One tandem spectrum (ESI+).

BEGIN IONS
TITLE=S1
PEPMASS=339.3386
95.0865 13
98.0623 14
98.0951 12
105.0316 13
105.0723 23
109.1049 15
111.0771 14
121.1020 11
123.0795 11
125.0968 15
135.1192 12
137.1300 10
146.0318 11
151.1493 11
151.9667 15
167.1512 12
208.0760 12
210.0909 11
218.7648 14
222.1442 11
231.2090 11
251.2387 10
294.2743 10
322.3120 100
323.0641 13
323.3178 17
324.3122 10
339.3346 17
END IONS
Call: Likely the lipid FA 17:1 amide of putrescine (C21H42N2O, [M+H]+). tR 6.7 min.

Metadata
Organism listed for the study: Homo sapiens
MS platform: maXis
Preparation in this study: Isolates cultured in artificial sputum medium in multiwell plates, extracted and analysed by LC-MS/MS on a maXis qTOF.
Material: culture
Medium: artificial sputum medium
Dataset: CF Strains ASM Media
Repository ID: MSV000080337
